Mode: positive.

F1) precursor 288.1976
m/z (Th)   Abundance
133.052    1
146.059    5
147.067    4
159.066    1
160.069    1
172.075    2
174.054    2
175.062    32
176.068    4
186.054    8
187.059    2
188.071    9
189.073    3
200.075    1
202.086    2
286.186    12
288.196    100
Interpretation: Probably not a sample metabolite as such: calcium adduct ion, CaC17H30N+. Retention 4.7 min.

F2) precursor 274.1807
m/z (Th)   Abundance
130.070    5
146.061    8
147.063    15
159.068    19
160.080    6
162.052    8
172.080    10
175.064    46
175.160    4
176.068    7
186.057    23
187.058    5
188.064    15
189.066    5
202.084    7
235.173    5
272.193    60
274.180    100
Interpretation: The ion is C17H24NO2+. This scan alone may not settle the call. Retention 4.7 min.

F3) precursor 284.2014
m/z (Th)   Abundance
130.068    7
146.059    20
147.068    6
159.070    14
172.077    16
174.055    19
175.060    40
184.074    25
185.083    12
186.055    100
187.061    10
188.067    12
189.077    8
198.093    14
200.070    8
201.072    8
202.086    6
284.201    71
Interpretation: Probably not a sample metabolite as such: calcium adduct ion, CaC13H30N3O+. Retention 4.7 min.

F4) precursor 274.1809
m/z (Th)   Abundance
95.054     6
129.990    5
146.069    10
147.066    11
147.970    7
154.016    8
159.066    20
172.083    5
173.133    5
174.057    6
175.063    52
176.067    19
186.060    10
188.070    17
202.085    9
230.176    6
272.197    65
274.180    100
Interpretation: Ion formula probably C17H24NO2+. This scan alone may not settle the call. Retention 4.7 min.

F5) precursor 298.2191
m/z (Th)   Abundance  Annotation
145.052    2
158.060    2          C10H8NO+
159.068    25
160.072    5
172.076    40         C11H10NO+
173.081    8
174.085    1
183.066    1
184.075    4          C12H10NO+
185.084    2
186.089    3          C12H12NO+
198.091    3          C13H12NO+
199.097    1
200.107    1
210.090    1
296.200    4
298.218    100        C20H28NO+ precursor
Interpretation: Tentatively CCCCCCCCC=CCc1cc(=O)c2ccccc2[nH]1 or a related isomer (C20H27NO, [M+H]+). Likely class: Quinolines and derivatives. Retention 4.7 min.
Possible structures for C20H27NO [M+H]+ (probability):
- CCCCCCCCC=CCc1cc(=O)c2ccccc2[nH]1, p=0.53
- 2-[(E)-dec-1-enyl]-1-methylquinolin-4-one, CCCCCCCCC=Cc1cc(=O)c2ccccc2n1C, p=0.06
- 2-octyl-1-prop-1-enylquinolin-4-one, CC=Cn1c(CCCCCCCC)cc(=O)c2ccccc21, p=0.04
- something else, p=0.37

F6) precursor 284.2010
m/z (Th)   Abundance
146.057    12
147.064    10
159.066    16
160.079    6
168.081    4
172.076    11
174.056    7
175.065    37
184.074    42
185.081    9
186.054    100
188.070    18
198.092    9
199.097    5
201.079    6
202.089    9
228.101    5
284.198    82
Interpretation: Probably not a sample metabolite as such: calcium adduct ion, CaC13H30N3O+. Retention 4.7 min.

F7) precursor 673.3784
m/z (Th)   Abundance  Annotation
85.030     10         C4H5O2+
144.080    9
153.124    10         C8H18NaO+
211.130    20
273.057    10
297.122    9
315.106    55
316.109    9
333.087    10
352.182    9
357.180    20
365.220    9
381.260    84
503.245    16
527.328    26
528.349    10
569.499    9
673.379    100        C32H58NaO13+ precursor
Interpretation: Ion formula probably C32H58NaO13+. Retention 4.7 min.
Possible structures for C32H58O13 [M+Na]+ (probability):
- Rha-Rha-C10-C10, CCCCCCCC(CC(=O)O)OC(=O)CC(CCCCCCC)OC1OC(C)C(O)C(O)C1OC1OC(C)C(O)C(O)C1O, p=0.39
- CCCCCCCC(CC(=O)O)OC(=O)CC(CCCCCCC)OC1OC(C)C(O)C(OC2OC(C)C(O)C(O)C2O)C1O, p=0.04
- CCCCCC(C)C(CC(=O)O)OC(=O)CC(OC1OC(C)C(O)C(O)C1OC1OC(C)C(O)C(O)C1O)C(C)CCCCC, p=0.04
- something else, p=0.53

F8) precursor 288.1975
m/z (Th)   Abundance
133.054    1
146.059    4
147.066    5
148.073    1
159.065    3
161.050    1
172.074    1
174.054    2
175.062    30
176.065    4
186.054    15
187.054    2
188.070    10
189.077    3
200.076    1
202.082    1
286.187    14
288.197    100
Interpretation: Probably not a sample metabolite as such: magnesium adduct ion, MgC14H29N2ONa+. Retention 4.8 min.

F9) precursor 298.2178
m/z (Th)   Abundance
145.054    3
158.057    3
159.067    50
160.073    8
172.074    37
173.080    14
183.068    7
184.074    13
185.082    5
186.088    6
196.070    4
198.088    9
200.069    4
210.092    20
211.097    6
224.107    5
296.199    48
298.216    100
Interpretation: Ion formula probably C20H28NO+. This scan alone may not settle the call. Retention 4.8 min.

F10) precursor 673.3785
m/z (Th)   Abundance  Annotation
85.024     8          C2H6NaO2+
132.048    9
159.056    8
211.129    14         C10H20NaO3+
260.163    9
272.131    8
315.106    30
316.110    17
333.107    24
357.176    9          C14H29O10+
381.260    46
382.260    10
422.001    10
503.246    16
504.239    8
526.519    10
527.309    13         C24H47O12+
673.374    100        C32H58NaO13+ precursor
Interpretation: Ion formula probably C32H58NaO13+. Retention 4.8 min.
Possible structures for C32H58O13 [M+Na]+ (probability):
- Rha-Rha-C10-C10, CCCCCCCC(CC(=O)O)OC(=O)CC(CCCCCCC)OC1OC(C)C(O)C(O)C1OC1OC(C)C(O)C(O)C1O, p=0.39
- CCCCCCCC(CC(=O)O)OC(=O)CC(CCCCCCC)OC1OC(C)C(O)C(OC2OC(C)C(O)C(O)C2O)C1O, p=0.05
- CCCCCC(C)C(CC(=O)O)OC(=O)CC(OC1OC(C)C(O)C(O)C1OC1OC(C)C(O)C(O)C1O)C(C)CCCCC, p=0.04
- something else, p=0.52

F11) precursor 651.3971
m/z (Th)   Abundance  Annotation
73.026     6          C3H5O2+
85.027     7          C4H5O2+
95.047     7          C6H7O+
97.065     17         C6H9O+
109.103    7
135.118    39
136.114    9
147.067    11
153.053    17         C8H9O3+
153.127    100        C10H17O+
154.132    13
171.138    100        C10H19O2+
189.149    21         C10H21O3+
231.086    7          C10H15O6+
239.087    16         C19H11+
275.116    18
411.383    8          C26H51O3+
448.433    7
Interpretation: Tentatively Rha-Rha-C10-C10, CCCCCCCC(CC(=O)O)OC(=O)CC(CCCCCCC)OC1OC(C)C(O)C(O)C1OC1OC(C)C(O)C(O)C1O or a related isomer (C32H58O13, [M+H]+). Retention 4.8 min.
Possible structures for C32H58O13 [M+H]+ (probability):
- Rha-Rha-C10-C10, CCCCCCCC(CC(=O)O)OC(=O)CC(CCCCCCC)OC1OC(C)C(O)C(O)C1OC1OC(C)C(O)C(O)C1O, p=0.58
- CCCCCCCC(CC(=O)O)OC(=O)CC(CCCCCCC)OC1OC(C)C(O)C(OC2OC(C)C(O)C(O)C2O)C1O, p=0.12
- something else, p=0.30

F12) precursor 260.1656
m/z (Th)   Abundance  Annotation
130.063    7          C9H8N+
146.063    11
147.065    18
156.087    2
174.048    3
175.063    55
176.068    14
177.071    3
184.069    2
186.053    11
187.056    4
188.069    22         C11H10NO2+ (C5H12 lost)
189.076    6
190.084    3          C11H12NO2+ (C5H10 lost)
201.083    3
202.088    3          C12H12NO2+ (C4H10 lost)
258.145    12
260.164    100        C16H22NO2+ precursor
Interpretation: Ion C16H22NO2+, likely [M+H]+ of C16H21NO2; structure open. This scan alone may not settle the call. Retention 4.8 min.
Possible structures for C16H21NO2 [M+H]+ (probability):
- 2-heptyl-3-hydroxy-4(1H)-Quinolone, CCCCCCCc1nc2ccccc2c(O)c1O, p=0.29
- 2-heptan-2-yl-3-hydroxy-1H-quinolin-4-one, CCCCCC(C)c1[nH]c2ccccc2c(=O)c1O, p=0.03
- something else, p=0.68

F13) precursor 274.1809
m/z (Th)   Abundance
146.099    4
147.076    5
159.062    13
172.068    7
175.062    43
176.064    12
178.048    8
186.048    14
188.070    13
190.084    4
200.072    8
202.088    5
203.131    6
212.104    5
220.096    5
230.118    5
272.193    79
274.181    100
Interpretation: Ion formula probably C17H24NO2+. This scan alone may not settle the call. Retention 4.8 min.

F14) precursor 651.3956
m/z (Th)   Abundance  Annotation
85.032     5
89.061     6          C4H9O2+
111.109    6
112.045    6
135.116    18         C10H15+
147.079    9          C10H11O+
153.125    100        C10H17O+
154.132    10
171.058    14
171.138    66         C10H19O2+
172.140    8
189.151    11
201.070    12         C16H9+
202.079    6
239.089    18         C12H15O5+
257.102    5          C12H17O6+
293.131    8          C23H17+
339.205    8
Interpretation: Tentatively Rha-Rha-C10-C10, CCCCCCCC(CC(=O)O)OC(=O)CC(CCCCCCC)OC1OC(C)C(O)C(O)C1OC1OC(C)C(O)C(O)C1O or a related isomer (C32H58O13, [M+H]+). Likely class: Fatty Acyls. Retention 4.8 min.
Possible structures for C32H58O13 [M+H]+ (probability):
- Rha-Rha-C10-C10, CCCCCCCC(CC(=O)O)OC(=O)CC(CCCCCCC)OC1OC(C)C(O)C(O)C1OC1OC(C)C(O)C(O)C1O, p=0.56
- CCCCCCCC(CC(=O)O)OC(=O)CC(CCCCCCC)OC1OC(C)C(O)C(OC2OC(C)C(O)C(O)C2O)C1O, p=0.12
- something else, p=0.32

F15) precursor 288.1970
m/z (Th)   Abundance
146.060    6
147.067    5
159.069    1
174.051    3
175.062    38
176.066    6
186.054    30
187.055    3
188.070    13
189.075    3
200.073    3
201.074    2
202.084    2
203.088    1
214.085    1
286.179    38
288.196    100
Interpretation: The ion is C18H26NO2+. Retention 4.9 min.

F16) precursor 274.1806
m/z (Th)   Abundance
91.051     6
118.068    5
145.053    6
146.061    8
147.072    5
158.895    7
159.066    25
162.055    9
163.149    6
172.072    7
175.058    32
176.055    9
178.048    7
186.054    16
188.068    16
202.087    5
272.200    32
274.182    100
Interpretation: Ion formula probably C17H24NO2+. Retention 4.9 min.

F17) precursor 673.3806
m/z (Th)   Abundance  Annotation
144.072    11
173.015    11
211.130    18
276.152    10
296.161    13
315.105    43
317.165    9
331.142    9
333.111    15
357.191    17
381.264    97
382.262    28
503.246    37
504.240    19
527.318    22         C26H48NaO9+
528.314    10
543.249    8
673.382    100        C32H58NaO13+ precursor
Interpretation: Ion formula probably C32H58NaO13+. This scan alone may not settle the call. Retention 4.9 min.
Possible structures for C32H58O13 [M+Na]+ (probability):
- Rha-Rha-C10-C10, CCCCCCCC(CC(=O)O)OC(=O)CC(CCCCCCC)OC1OC(C)C(O)C(O)C1OC1OC(C)C(O)C(O)C1O, p=0.21
- something else, p=0.79

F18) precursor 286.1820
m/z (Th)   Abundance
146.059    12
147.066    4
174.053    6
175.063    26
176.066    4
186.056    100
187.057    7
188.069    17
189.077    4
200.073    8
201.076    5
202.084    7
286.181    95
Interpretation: Probably not a sample metabolite as such: calcium adduct ion, CaC15H29NNa+. Retention 4.9 min.

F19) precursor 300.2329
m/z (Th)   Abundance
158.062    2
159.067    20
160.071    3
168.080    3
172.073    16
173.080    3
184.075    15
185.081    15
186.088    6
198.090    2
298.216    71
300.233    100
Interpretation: The ion is C20H30NO+. Retention 4.9 min.

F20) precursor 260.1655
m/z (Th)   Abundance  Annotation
146.057    12
147.066    11
148.071    2
162.954    3
175.063    36
176.057    3
177.080    3
186.053    8
188.068    9          C11H10NO2+ (C5H12 lost)
189.076    3
202.088    2          C12H12NO2+ (C4H10 lost)
215.103    2
258.147    2
260.165    100        C16H22NO2+ precursor
Interpretation: Ion C16H22NO2+, likely [M+H]+ of C16H21NO2; structure open. Retention 5.0 min.
Possible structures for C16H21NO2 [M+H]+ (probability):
- 2-heptyl-3-hydroxy-4(1H)-Quinolone, CCCCCCCc1nc2ccccc2c(O)c1O, p=0.38
- something else, p=0.62

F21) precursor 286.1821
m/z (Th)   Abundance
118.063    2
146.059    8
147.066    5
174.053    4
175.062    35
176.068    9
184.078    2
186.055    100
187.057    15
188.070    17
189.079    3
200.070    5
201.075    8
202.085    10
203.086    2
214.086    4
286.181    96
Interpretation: Probably not a sample metabolite as such: calcium adduct ion, CaC15H29NNa+. Retention 5.0 min.

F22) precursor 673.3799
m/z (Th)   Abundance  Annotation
185.013    6
211.130    13
229.065    6
231.134    4          C13H20NaO2+
233.076    5          C11H14NaO4+
245.031    4          C9H9O8+
315.102    40
316.114    8
333.118    7          C14H21O9+
357.189    9
381.261    45
382.265    17
383.265    6
391.142    7          C13H27O13+
503.243    21
504.249    8
527.322    22
673.377    100        C32H58NaO13+ precursor
Interpretation: Tentatively Rha-Rha-C10-C10, CCCCCCCC(CC(=O)O)OC(=O)CC(CCCCCCC)OC1OC(C)C(O)C(O)C1OC1OC(C)C(O)C(O)C1O or a related isomer (C32H58O13, [M+Na]+). Likely class: Fatty Acyls. Retention 5.0 min.
Possible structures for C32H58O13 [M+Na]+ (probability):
- Rha-Rha-C10-C10, CCCCCCCC(CC(=O)O)OC(=O)CC(CCCCCCC)OC1OC(C)C(O)C(O)C1OC1OC(C)C(O)C(O)C1O, p=0.63
- CCCCCCCC(CC(=O)O)OC(=O)CC(CCCCCCC)OC1OC(C)C(O)C(OC2OC(C)C(O)C(O)C2O)C1O, p=0.06
- CCCCCCCC(CC(=O)O)OC(=O)CC(CCCCCCC)OC1(OC2OC(C)C(O)C(O)C2O)COC(C)C(O)C1O, p=0.05
- CCCCCC(C)C(CC(=O)O)OC(=O)CC(OC1OC(C)C(O)C(O)C1OC1OC(C)C(O)C(O)C1O)C(C)CCCCC, p=0.04
- something else, p=0.22

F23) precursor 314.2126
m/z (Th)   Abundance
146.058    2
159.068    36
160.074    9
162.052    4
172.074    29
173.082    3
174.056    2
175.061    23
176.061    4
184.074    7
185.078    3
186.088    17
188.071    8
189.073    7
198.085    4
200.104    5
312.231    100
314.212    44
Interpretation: Ion formula probably C20H28NO2+. This scan alone may not settle the call. Retention 5.0 min.

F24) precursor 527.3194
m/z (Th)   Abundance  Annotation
158.991    7          C5H3O6+
169.064    11
187.054    18
211.129    52         C10H20NaO3+
238.252    7
269.247    8          C17H33O2+
281.120    9          C11H21O8+
298.260    7
300.222    9
317.125    8          C14H21O8+
357.185    39         C16H30NaO7+
358.184    8
381.266    35         C22H37O5+
413.299    10
417.234    7
460.389    8
525.319    9
527.316    100        C26H48NaO9+ precursor
Interpretation: Tentatively Rha-C10-C10, CCCCCCCC(CC(=O)O)OC(=O)CC(CCCCCCC)OC1OC(C)C(O)C(O)C1O or a related isomer (C26H48O9, [M+Na]+). Retention 5.1 min.
Possible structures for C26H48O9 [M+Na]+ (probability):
- Rha-C10-C10, CCCCCCCC(CC(=O)O)OC(=O)CC(CCCCCCC)OC1OC(C)C(O)C(O)C1O, p=0.51
- something else, p=0.49

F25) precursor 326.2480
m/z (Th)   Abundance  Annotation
146.030    4
159.066    19
160.075    4          C10H10NO+
172.073    46         C11H10NO+
173.082    17
184.076    8          C12H10NO+
184.198    4
185.086    8
186.090    12         C12H12NO+
198.085    9
199.093    7
210.092    5
211.093    4
224.111    5
226.132    4
228.130    4
324.228    51
326.249    100        C22H32NO+ precursor
Interpretation: Ion formula probably C22H32NO+. This scan alone may not settle the call. Retention 5.1 min.
Possible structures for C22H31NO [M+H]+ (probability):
- 3-[(E)-dodec-1-enyl]-2-methyl-1H-quinolin-4-one, CCCCCCCCCCC=Cc1c(C)[nH]c2ccccc2c1=O, p=0.09
- 2-[(E)-tridec-4-enyl]-1H-quinolin-4-one, CCCCCCCCC=CCCCc1cc(=O)c2ccccc2[nH]1, p=0.04
- 2-[(Z)-dodec-5-enyl]-1-methylquinolin-4-one, CCCCCCC=CCCCCc1cc(=O)c2ccccc2n1C, p=0.03
- 2-[(E)-dodec-1-enyl]-1-methylquinolin-4-one, CCCCCCCCCCC=Cc1cc(=O)c2ccccc2n1C, p=0.03
- something else, p=0.81

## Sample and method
Organism or sample type: Pseudomonas aeruginosa
Acquired on: microTOF LC
Strain: PA14
Genotype: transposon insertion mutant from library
Extract: ethyl acetate/methanol
Study: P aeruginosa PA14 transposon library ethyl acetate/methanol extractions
Tags: proteomics
MassIVE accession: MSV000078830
